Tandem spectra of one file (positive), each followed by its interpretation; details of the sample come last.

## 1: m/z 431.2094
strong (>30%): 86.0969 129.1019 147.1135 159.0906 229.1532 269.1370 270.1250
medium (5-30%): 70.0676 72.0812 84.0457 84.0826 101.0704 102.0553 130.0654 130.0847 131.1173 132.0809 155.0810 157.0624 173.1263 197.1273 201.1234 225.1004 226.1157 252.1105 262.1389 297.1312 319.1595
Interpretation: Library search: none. No confident formula. Low-mass fragments fit 132.0809 C9H10N+, 130.0654 C9H8N+, 102.0553 C4H8NO2+, 101.0704 C4H9N2O+, 86.0969 C5H12N+, 72.0812 C4H10N+. Observed at 126 s.

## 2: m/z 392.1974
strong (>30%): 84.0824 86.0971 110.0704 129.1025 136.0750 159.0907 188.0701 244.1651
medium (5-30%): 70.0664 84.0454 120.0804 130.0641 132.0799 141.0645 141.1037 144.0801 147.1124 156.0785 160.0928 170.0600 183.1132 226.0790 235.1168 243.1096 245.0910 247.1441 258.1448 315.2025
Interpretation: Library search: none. No confident formula. Low-mass fragments fit 159.0907 C10H11N2+, 147.1124 C6H15N2O2+, 144.0801 C10H10N+, 132.0799 C9H10N+, 110.0704 C5H8N3+, 86.0971 C5H12N+. Observed at 127 s.

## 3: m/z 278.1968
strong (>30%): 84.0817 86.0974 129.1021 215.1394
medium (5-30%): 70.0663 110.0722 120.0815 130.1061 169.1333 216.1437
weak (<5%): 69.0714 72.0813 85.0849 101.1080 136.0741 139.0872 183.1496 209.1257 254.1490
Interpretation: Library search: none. No confident formula. Observed at 129 s.

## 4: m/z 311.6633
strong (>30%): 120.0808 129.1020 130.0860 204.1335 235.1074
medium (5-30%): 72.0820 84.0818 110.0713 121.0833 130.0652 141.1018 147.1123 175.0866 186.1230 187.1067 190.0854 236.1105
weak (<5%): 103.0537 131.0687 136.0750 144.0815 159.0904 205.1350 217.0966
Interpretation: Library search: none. No confident formula. Observed at 131 s.

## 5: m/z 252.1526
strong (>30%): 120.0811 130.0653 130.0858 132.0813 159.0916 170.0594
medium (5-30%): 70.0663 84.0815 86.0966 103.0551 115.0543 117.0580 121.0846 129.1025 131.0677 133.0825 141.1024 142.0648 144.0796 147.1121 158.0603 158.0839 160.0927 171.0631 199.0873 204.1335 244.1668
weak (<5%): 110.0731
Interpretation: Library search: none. Candidate ion formulas, none certain: C13H22N3S+ (score 0.31, explains 47%). Low-mass fragments fit 132.0813 C9H10N+, 86.0966 C5H12N+, 84.0815 C5H10N+. Observed at 133 s.

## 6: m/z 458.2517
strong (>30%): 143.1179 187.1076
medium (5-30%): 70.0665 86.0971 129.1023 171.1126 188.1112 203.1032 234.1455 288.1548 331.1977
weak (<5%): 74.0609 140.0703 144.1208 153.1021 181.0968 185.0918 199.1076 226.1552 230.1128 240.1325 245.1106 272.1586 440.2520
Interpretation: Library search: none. No confident formula. Low-mass fragments fit 143.1179 C7H15N2O+, 86.0971 C5H12N+. Observed at 134 s.

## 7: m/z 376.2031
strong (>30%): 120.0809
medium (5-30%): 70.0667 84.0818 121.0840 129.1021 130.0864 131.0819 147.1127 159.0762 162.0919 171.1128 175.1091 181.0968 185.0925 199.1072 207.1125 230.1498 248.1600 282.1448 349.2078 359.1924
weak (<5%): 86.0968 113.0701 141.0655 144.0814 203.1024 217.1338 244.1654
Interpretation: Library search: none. No confident formula. Low-mass fragments fit 171.1128 C8H15N2O2+, 159.0762 C6H11N2O3+, 147.1127 C6H15N2O2+, 130.0864 C6H12NO2+. Observed at 137 s.

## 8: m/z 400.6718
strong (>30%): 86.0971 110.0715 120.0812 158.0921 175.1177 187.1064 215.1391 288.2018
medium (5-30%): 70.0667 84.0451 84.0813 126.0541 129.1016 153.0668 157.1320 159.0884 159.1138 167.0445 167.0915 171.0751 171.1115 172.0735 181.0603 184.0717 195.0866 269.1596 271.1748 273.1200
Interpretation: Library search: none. No confident formula. Low-mass fragments fit 158.0921 C6H12N3O2+, 86.0971 C5H12N+, 84.0813 C5H10N+. Observed at 138 s.

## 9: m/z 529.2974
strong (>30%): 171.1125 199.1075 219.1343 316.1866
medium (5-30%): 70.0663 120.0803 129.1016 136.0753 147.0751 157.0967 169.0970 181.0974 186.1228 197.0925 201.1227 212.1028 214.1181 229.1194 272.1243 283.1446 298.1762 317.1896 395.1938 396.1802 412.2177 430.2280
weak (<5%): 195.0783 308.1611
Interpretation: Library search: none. Candidate ion formulas, none certain: C23H41N6O8+ (score 0.18, explains 97%). Low-mass fragments fit 169.0970 C8H13N2O2+. Observed at 139 s.

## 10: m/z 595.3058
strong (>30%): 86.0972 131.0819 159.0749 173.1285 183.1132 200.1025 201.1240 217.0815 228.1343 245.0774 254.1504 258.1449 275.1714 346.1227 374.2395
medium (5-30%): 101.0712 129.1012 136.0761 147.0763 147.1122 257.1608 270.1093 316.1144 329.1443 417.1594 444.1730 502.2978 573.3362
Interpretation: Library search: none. No confident formula. Low-mass fragments fit 173.1285 C8H17N2O2+, 147.1122 C6H15N2O2+, 147.0763 C5H11N2O3+, 136.0761 C8H10NO+, 101.0712 C4H9N2O+. Observed at 146 s.

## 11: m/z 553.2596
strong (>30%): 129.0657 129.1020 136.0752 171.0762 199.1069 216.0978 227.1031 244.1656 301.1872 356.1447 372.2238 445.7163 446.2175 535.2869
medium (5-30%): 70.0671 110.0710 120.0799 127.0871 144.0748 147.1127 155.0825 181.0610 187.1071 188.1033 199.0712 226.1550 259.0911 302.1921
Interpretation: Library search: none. No confident formula. Low-mass fragments fit 171.0762 C7H11N2O3+, 147.1127 C6H15N2O2+, 129.0657 C5H9N2O2+, 127.0871 C6H11N2O+, 110.0710 C5H8N3+. Observed at 148 s.

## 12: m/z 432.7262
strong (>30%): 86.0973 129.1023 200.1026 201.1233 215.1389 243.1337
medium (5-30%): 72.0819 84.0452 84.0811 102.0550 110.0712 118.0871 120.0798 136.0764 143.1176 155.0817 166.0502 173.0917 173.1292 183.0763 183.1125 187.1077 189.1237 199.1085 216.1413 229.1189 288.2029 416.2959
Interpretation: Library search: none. No confident formula. Low-mass fragments fit 173.0917 C7H13N2O3+, 110.0712 C5H8N3+, 102.0550 C4H8NO2+, 84.0811 C5H10N+. Observed at 149 s.

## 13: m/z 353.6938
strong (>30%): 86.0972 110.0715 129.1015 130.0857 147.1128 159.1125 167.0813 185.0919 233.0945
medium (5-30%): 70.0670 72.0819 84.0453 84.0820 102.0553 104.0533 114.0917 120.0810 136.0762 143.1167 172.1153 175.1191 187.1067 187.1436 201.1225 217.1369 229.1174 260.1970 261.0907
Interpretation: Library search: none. No confident formula. Low-mass fragments fit 147.1128 C6H15N2O2+, 136.0762 C8H10NO+, 114.0917 C6H12NO+, 102.0553 C4H8NO2+. Observed at 160 s.

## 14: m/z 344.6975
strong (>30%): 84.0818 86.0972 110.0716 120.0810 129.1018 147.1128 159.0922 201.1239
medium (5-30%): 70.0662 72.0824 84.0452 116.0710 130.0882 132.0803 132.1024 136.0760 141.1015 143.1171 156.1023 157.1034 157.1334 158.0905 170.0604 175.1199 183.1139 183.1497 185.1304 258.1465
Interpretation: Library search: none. No confident formula. Low-mass fragments fit 136.0760 C8H10NO+, 132.1024 C6H14NO2+, 132.0803 C9H10N+, 116.0710 C5H10NO2+. Observed at 161 s.

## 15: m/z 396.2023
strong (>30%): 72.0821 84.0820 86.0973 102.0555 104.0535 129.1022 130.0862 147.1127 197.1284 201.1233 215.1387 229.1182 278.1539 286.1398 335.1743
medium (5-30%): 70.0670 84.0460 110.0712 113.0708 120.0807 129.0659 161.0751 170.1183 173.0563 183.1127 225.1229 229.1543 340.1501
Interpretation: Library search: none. No confident formula. Low-mass fragments fit 147.1127 C6H15N2O2+, 130.0862 C6H12NO2+, 129.0659 C5H9N2O2+, 113.0708 C5H9N2O+, 102.0555 C4H8NO2+. Observed at 162 s.

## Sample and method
Organism: Mus musculus
Mass spectrometer: impact
Run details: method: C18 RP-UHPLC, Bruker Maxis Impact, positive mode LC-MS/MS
Keywords: GNPS, Metabolomics, mus musculus
Repository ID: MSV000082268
